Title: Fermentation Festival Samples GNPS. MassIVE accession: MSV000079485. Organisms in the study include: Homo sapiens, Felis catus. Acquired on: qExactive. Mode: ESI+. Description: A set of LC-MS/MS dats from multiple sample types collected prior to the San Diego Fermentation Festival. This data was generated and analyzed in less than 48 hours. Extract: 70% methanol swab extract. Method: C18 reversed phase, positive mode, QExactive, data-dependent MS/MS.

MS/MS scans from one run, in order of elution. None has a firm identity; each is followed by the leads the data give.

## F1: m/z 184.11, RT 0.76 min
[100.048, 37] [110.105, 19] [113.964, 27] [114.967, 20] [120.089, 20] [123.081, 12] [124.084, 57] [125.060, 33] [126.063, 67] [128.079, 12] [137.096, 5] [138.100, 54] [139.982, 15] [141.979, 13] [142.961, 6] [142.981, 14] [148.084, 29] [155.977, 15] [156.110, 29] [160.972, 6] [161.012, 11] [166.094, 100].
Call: Low-mass fragments fit 137.096 C9H13O+, 125.060 C7H9O2+, 123.081 C8H11O+. No confident formula. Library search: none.

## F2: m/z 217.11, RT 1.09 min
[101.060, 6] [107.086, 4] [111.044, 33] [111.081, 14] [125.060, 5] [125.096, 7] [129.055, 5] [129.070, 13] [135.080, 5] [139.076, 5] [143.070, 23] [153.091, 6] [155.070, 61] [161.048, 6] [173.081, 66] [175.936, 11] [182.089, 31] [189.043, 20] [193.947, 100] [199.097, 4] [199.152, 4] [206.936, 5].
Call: Low-mass fragments fit 125.096 C8H13O+, 111.081 C7H11O+. No confident formula. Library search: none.

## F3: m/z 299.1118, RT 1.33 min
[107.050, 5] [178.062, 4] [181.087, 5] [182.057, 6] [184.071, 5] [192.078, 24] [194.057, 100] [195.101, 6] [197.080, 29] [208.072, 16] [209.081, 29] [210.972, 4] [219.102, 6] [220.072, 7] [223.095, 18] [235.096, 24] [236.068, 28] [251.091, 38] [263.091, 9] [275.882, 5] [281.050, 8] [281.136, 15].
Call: No confident formula. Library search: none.

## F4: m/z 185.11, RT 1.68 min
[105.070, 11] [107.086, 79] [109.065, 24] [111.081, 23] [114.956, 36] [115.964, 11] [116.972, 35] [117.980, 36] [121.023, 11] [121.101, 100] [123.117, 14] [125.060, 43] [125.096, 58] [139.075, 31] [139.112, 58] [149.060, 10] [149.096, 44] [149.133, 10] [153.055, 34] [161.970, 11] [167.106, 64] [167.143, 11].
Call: Low-mass fragments fit 149.133 C11H17+, 123.117 C9H15+, 107.086 C8H11+. No confident formula. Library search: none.

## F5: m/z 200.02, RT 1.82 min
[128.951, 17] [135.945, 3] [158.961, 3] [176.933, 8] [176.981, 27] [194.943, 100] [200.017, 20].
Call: Reads as inorganic or metal-containing ion.

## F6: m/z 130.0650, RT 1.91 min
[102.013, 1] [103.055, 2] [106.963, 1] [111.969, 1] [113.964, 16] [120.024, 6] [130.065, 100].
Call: Low-mass fragments fit 103.055 C8H7+. No confident formula. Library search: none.

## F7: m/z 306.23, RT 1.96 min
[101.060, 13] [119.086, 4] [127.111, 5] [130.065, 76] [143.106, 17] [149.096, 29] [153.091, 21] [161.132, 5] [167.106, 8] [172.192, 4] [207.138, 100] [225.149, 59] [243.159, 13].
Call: Low-mass fragments fit 101.060 C5H9O2+. No confident formula. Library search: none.

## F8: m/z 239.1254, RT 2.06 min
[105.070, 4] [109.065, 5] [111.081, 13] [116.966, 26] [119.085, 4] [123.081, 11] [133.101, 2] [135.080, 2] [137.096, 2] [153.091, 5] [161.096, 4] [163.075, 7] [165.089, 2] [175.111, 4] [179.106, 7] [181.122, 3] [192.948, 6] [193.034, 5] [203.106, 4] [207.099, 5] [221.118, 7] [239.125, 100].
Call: Low-mass fragments fit 111.081 C7H11O+. No confident formula. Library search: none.

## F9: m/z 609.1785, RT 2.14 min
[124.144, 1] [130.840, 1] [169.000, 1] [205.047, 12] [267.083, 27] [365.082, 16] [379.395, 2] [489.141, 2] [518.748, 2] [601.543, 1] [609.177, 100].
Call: No confident formula. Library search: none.

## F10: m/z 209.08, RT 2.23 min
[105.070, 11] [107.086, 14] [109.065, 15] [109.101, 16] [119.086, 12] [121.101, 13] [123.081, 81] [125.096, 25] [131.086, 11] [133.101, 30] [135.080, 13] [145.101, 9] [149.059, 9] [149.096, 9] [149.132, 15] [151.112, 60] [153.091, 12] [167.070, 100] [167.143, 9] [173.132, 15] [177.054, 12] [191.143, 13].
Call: Low-mass fragments fit 149.096 C10H13O+, 135.080 C9H11O+, 133.101 C10H13+, 131.086 C10H11+, 125.096 C8H13O+, 123.081 C8H11O+, 119.086 C9H11+, 109.101 C8H13+, 109.065 C7H9O+, 107.086 C8H11+, 105.070 C8H9+. No confident formula. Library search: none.

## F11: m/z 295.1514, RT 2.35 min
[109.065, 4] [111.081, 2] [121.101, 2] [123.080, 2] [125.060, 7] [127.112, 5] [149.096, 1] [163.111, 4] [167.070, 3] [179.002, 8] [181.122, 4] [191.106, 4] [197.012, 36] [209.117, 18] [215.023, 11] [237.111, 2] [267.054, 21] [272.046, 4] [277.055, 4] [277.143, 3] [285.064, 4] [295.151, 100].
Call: Low-mass fragments fit 127.112 C8H15O+, 125.060 C7H9O2+, 109.065 C7H9O+. No confident formula. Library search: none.

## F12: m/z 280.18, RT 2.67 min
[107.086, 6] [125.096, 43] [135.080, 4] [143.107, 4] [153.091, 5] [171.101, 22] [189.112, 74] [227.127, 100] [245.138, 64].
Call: Low-mass fragments fit 107.086 C8H11+. No confident formula. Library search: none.

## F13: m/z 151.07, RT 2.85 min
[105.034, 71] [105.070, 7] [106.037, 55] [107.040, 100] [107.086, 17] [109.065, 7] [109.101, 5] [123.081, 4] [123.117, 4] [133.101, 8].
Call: No confident formula. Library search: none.

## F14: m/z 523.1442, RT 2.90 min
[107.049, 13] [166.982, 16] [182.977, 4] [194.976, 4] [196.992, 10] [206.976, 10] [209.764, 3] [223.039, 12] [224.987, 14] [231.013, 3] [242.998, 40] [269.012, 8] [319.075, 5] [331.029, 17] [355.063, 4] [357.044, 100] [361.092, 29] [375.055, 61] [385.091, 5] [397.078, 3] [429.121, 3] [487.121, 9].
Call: Low-mass fragments fit 107.049 C7H7O+. No confident formula. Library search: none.

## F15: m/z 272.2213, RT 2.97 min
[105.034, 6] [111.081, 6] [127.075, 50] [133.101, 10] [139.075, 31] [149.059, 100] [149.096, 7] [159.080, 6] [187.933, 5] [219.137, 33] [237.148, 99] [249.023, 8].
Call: Low-mass fragments fit 127.075 C7H11O2+, 111.081 C7H11O+. No confident formula. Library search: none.

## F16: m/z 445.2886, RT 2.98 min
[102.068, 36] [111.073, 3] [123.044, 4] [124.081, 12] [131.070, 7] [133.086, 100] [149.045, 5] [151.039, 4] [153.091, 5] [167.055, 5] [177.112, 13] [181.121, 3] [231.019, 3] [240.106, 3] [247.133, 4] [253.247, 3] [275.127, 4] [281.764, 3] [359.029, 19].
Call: Low-mass fragments fit 133.086 C6H13O3+, 131.070 C6H11O3+. Possible markers: 133.086 (polyethylene glycol unit). No confident formula. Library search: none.

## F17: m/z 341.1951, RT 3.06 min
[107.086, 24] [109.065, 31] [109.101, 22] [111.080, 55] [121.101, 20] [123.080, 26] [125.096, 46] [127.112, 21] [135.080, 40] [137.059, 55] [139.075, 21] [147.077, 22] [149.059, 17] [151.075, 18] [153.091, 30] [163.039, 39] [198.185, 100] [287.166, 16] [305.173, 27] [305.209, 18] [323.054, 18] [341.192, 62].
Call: Low-mass fragments fit 135.080 C9H11O+, 127.112 C8H15O+, 125.096 C8H13O+, 123.080 C8H11O+, 111.080 C7H11O+, 109.101 C8H13+, 109.065 C7H9O+, 107.086 C8H11+. No confident formula. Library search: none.

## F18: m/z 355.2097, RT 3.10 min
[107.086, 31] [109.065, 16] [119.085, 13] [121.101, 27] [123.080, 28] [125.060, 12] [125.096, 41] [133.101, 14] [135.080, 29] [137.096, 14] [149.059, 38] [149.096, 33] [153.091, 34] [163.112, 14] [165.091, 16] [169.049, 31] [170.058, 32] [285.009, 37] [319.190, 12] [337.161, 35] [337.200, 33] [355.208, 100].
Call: Low-mass fragments fit 163.112 C11H15O+, 149.096 C10H13O+, 137.096 C9H13O+, 135.080 C9H11O+, 133.101 C10H13+, 125.096 C8H13O+, 125.060 C7H9O2+, 123.080 C8H11O+, 119.085 C9H11+, 109.065 C7H9O+, 107.086 C8H11+. No confident formula. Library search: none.

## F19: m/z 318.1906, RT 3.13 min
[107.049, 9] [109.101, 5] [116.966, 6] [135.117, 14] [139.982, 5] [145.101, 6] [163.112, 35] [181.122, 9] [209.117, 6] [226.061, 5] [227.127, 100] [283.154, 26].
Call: Low-mass fragments fit 135.117 C10H15+, 107.049 C7H7O+. No confident formula. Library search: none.

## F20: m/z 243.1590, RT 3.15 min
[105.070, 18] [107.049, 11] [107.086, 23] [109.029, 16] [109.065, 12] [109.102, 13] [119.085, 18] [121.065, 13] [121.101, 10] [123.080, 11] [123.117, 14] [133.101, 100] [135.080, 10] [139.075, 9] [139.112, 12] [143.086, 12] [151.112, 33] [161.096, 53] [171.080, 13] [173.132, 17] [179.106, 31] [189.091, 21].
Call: Low-mass fragments fit 151.112 C10H15O+, 139.112 C9H15O+, 123.117 C9H15+, 123.080 C8H11O+, 109.102 C8H13+, 109.065 C7H9O+, 107.086 C8H11+. No confident formula. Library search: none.

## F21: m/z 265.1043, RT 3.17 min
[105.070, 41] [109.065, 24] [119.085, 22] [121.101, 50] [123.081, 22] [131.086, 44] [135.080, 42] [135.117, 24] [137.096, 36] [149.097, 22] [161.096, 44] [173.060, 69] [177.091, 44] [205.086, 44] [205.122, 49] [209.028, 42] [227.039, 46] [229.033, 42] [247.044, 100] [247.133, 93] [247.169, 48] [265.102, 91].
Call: Low-mass fragments fit 149.097 C10H13O+, 137.096 C9H13O+, 135.117 C10H15+, 135.080 C9H11O+, 123.081 C8H11O+, 119.085 C9H11+, 109.065 C7H9O+, 105.070 C8H9+. No confident formula. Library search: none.

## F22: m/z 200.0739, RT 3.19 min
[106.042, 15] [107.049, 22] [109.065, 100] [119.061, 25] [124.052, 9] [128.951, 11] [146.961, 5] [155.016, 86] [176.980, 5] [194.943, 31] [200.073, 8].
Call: Low-mass fragments fit 109.065 C7H9O+, 107.049 C7H7O+. No confident formula. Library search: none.
